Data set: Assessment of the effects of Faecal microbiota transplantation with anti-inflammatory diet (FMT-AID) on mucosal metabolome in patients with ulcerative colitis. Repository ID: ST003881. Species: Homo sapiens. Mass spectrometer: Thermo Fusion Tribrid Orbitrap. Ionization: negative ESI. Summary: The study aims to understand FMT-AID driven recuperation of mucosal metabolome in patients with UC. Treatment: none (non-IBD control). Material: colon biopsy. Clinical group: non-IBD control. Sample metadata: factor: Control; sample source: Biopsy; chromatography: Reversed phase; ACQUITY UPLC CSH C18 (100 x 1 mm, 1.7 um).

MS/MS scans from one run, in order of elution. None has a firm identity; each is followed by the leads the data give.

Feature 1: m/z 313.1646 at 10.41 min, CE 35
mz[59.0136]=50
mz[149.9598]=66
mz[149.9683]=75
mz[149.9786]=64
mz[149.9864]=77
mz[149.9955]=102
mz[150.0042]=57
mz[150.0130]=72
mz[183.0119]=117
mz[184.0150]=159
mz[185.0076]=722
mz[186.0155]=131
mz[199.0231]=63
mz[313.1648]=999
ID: Ion formula probably C17H27O3S-. What was isolated is the M+2 isotope of that ion.

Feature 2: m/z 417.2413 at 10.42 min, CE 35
mz[78.9588]=31
mz[152.9955]=238 [C3H6O5P-]
mz[281.2483]=999 [C18H33O2-]
mz[282.2520]=19
mz[417.2409]=81 [C21H38O6P- precursor]
ID: Tentatively CPA(18:1(9Z)/0:0), CCCCCCCCC=CCCCCCCCC(=O)OCC1COP(=O)(O)O1 or a related isomer (C21H39O6P, [M-H]-). Class: Glycerophospholipids.
Structure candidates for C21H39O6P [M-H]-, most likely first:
- CPA(18:1(9Z)/0:0), CCCCCCCCC=CCCCCCCCC(=O)OCC1COP(=O)(O)O1 0.66
- other 0.34

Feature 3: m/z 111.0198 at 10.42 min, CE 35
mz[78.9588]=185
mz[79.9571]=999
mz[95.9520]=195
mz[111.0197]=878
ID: Likely inorganic or metal-containing ion.

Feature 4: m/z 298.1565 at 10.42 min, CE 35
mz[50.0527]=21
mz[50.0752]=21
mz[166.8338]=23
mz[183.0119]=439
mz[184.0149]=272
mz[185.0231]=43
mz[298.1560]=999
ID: Likely formula C16H26O3S ([M-H]-, ion C16H25O3S-). Class: Benzene and substituted derivatives. What was isolated is the M+1 isotope of that ion.

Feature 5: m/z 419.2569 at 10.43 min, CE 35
mz[73.9765]=24
mz[78.9587]=104 [O3P-]
mz[132.0007]=23
mz[135.0370]=23
mz[152.9955]=262 [C3H6O5P-]
mz[221.9086]=24
mz[251.1348]=26
mz[281.2482]=50 [C18H33O2-]
mz[282.2510]=65
mz[283.2641]=999 [C18H35O2-]
mz[284.2681]=32
mz[291.0200]=24
mz[297.1516]=30
mz[419.2551]=102 [C21H40O6P- precursor]
ID: Tentatively CPA(18:0/0:0), CCCCCCCCCCCCCCCCCC(=O)OCC1COP(=O)(O)O1 or a related isomer (C21H41O6P, [M-H]-). Class: Glycerophospholipids.
Structure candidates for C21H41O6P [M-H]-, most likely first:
- CPA(18:0/0:0), CCCCCCCCCCCCCCCCCC(=O)OCC1COP(=O)(O)O1 0.57
- other 0.43

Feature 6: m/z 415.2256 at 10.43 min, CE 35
mz[78.9587]=31
mz[86.9564]=28
mz[110.8845]=29
mz[152.9955]=311 [C3H6O5P-]
mz[186.9524]=38
mz[199.1172]=43
mz[227.9018]=31
mz[279.2327]=999 [C18H31O2-]
mz[353.7198]=32
mz[415.2253]=58 [C21H36O6P- precursor]
ID: Tentatively CPA(18:2(9Z,12Z)/0:0), CCCCCC=CCC=CCCCCCCCC(=O)OCC1COP(=O)(O)O1 or a related isomer (C21H37O6P, [M-H]-).
Structure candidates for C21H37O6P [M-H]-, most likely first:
- CPA(18:2(9Z,12Z)/0:0), CCCCCC=CCC=CCCCCCCCC(=O)OCC1COP(=O)(O)O1 0.69
- other 0.31

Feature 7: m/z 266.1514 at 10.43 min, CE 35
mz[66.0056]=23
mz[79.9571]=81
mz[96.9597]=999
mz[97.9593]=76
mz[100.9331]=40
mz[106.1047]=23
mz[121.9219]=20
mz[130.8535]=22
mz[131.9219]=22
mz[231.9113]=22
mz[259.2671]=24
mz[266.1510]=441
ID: [M-H]- of C12H26O4S; probably Dodecyl sulfate, CCCCCCCCCCCCOS(=O)(=O)O or a near isomer. Class: Organic sulfuric acids and derivatives. What was isolated is the M+1 isotope of that ion.

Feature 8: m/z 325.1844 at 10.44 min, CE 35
mz[79.9570]=9
mz[119.0499]=9
mz[170.0040]=16
mz[183.0118]=501 [C8H7O3S-]
mz[184.0199]=53 [C8H8O3S-•]
mz[197.0275]=26 [C9H9O3S-]
mz[198.0354]=11
mz[225.0586]=6
mz[239.0743]=8
mz[325.1841]=999 [C18H29O3S- precursor]
ID: Tentatively 4-dodecan-6-ylbenzenesulfonic acid, CCCCCCC(CCCCC)c1ccc(S(=O)(=O)O)cc1 or a related isomer (C18H30O3S, [M-H]-). Class: Benzene and substituted derivatives.
Structure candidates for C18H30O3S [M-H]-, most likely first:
- 4-dodecan-3-ylbenzenesulfonic acid, CCCCCCCCCC(CC)c1ccc(S(=O)(=O)O)cc1 0.30
- 4-dodecan-2-ylbenzenesulfonic acid, CCCCCCCCCCC(C)c1ccc(S(=O)(=O)O)cc1 0.09
- 4-dodecan-6-ylbenzenesulfonic acid, CCCCCCC(CCCCC)c1ccc(S(=O)(=O)O)cc1 0.03
- 4-(4,6,8-trimethylnonan-3-yl)benzenesulfonic acid, CCC(c1ccc(S(=O)(=O)O)cc1)C(C)CC(C)CC(C)C 0.03
- other 0.55

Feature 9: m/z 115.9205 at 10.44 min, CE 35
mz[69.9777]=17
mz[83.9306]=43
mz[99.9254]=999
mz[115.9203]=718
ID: Likely inorganic or metal-containing ion. This scan alone may not settle the call.

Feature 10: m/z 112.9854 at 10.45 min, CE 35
mz[68.9954]=999 [CF3-]
mz[78.9493]=18
mz[84.9905]=53 [CF3O-]
mz[88.8866]=19
mz[112.9852]=42 [C2F3O2- precursor]
ID: Ion formula probably C2F3O2-.
Structure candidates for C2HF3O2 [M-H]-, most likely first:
- Trifluoroacetic acid, O=C(O)C(F)(F)F 0.49
- other 0.51

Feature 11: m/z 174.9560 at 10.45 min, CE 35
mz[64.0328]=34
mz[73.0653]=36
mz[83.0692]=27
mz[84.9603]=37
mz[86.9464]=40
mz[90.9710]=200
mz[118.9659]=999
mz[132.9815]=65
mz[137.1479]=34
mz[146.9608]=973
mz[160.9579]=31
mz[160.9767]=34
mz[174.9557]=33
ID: Likely calcium adduct ion: CaC3H3O6-.

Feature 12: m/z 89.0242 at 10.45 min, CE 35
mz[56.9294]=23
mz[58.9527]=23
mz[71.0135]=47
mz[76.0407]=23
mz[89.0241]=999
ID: Composition C3H5O3-; not identified further. This scan alone may not settle the call.

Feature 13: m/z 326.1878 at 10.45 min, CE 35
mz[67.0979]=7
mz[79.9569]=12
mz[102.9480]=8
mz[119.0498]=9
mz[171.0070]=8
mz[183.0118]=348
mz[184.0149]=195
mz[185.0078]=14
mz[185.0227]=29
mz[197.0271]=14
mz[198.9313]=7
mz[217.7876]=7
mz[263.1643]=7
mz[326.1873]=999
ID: Tentatively 4-dodecan-6-ylbenzenesulfonic acid, CCCCCCC(CCCCC)c1ccc(S(=O)(=O)O)cc1 or a related isomer (C18H30O3S, [M-H]-). Class: Benzene and substituted derivatives. What was isolated is the M+1 isotope of that ion.

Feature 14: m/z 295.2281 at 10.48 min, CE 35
mz[52.0314]=20
mz[55.9633]=23
mz[59.0135]=40 [C2H3O2-]
mz[96.9596]=43
mz[98.9556]=30
mz[113.0968]=36 [C7H13O-]
mz[168.9369]=23
mz[171.1023]=394 [C9H15O3-]
mz[195.1386]=110 [C12H19O2-]
mz[217.2661]=21
mz[249.2940]=22
mz[271.2279]=94
mz[277.2171]=438 [C18H29O2-]
mz[295.2275]=999 [C18H31O3- precursor]
ID: A weak lead: FA 18:2;O, C18H32O3, [M-H]-.

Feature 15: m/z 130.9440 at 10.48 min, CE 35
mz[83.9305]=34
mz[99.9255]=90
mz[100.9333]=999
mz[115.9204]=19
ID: Likely inorganic or metal-containing ion.

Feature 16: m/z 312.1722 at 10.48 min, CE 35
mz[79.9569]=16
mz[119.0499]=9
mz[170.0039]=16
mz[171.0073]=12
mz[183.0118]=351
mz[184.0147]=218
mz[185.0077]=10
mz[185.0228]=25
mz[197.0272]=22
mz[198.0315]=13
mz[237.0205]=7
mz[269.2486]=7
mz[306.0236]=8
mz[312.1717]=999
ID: Likely formula C17H28O3S ([M-H]-, ion C17H27O3S-). Class: Benzene and substituted derivatives. What was isolated is the M+1 isotope of that ion.

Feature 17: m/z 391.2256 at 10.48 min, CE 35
mz[78.9588]=40 [O3P-]
mz[152.9955]=224 [C3H6O5P-]
mz[255.2327]=999 [C16H31O2-]
mz[312.1715]=12
mz[391.2252]=74 [C19H36O6P- precursor]
ID: Tentatively CPA(16:0/0:0), CCCCCCCCCCCCCCCC(=O)OCC1COP(=O)(O)O1 or a related isomer (C19H37O6P, [M-H]-). Class: Glycerophospholipids.
Structure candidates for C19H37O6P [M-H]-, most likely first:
- CPA(16:0/0:0), CCCCCCCCCCCCCCCC(=O)OCC1COP(=O)(O)O1 0.63
- other 0.37

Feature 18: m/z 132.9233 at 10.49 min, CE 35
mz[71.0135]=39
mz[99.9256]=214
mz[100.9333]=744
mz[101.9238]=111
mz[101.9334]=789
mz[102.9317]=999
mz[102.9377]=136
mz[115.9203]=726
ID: Likely inorganic or metal-containing ion.

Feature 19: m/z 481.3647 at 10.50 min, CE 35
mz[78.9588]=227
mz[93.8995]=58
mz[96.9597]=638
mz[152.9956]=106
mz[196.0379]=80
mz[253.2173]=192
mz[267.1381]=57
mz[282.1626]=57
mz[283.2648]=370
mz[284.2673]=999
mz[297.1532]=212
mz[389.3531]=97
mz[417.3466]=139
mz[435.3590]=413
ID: Mass differences fit CH2O2 to 435.3590, CH2O2 + H2O to 417.3466. No confident formula. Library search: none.

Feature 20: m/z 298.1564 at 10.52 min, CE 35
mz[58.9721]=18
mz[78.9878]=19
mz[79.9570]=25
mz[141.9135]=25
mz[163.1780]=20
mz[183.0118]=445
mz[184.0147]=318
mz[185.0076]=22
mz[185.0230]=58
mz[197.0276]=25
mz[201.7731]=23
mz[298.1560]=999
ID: Likely formula C16H26O3S ([M-H]-, ion C16H25O3S-). Class: Benzene and substituted derivatives. What was isolated is the M+1 isotope of that ion.

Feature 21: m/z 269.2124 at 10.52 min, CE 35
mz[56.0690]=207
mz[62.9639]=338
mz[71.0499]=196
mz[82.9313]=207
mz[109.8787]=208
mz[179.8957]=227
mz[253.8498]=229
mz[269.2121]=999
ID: Ion formula probably C16H29O3-. Much of the strong signal is not assigned to this ion.

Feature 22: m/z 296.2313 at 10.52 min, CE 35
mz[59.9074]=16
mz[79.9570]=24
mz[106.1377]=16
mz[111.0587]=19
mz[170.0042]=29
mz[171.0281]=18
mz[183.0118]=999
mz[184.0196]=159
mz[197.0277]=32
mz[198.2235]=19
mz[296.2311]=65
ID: Ion formula probably C18H31O3-. What was isolated is the M+1 isotope of that ion.

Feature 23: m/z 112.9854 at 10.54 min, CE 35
mz[68.9954]=999 [CF3-]
mz[69.0342]=20
mz[84.9904]=47 [CF3O-]
mz[112.9853]=41 [C2F3O2- precursor]
ID: Likely Trifluoroacetic acid, O=C(O)C(F)(F)F (C2HF3O2, [M-H]-). Class: Carboxylic acids and derivatives.
Structure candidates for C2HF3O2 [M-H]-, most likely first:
- Trifluoroacetic acid, O=C(O)C(F)(F)F 0.81
- other 0.19

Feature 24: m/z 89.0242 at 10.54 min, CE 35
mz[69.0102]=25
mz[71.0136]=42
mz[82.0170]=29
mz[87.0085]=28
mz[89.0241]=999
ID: Ion formula probably C3H5O3-. May be an in-source fragment.

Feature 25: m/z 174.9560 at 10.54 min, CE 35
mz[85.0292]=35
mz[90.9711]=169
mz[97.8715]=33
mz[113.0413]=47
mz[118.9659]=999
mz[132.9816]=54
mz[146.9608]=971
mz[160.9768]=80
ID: Likely calcium adduct ion: CaC3H3O6-.

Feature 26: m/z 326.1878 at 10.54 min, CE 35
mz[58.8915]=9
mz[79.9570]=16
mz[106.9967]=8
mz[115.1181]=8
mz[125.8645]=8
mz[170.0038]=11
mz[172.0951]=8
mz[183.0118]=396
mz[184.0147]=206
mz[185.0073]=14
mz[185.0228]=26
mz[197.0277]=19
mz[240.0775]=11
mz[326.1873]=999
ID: Tentatively 4-dodecan-6-ylbenzenesulfonic acid, CCCCCCC(CCCCC)c1ccc(S(=O)(=O)O)cc1 or a related isomer (C18H30O3S, [M-H]-). Class: Benzene and substituted derivatives. What was isolated is the M+1 isotope of that ion.

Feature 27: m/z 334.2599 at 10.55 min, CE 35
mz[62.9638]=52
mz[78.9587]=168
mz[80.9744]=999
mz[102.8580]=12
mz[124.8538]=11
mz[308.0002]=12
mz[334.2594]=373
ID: Likely formula C18H39O3P ([M-H]-, ion C18H38O3P-). What was isolated is the M+1 isotope of that ion.

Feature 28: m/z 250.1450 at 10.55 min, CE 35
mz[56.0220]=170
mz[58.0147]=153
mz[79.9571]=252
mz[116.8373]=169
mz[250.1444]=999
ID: Composition C14H20NO3-; not identified further. This scan alone may not settle the call.

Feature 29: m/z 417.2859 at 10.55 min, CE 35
mz[78.9587]=35
mz[152.9955]=274
mz[281.2484]=999 [C18H33O2-]
mz[282.2518]=35
ID: Ion formula probably C22H41O7-. This scan alone may not settle the call. The spectrum may be mixed.
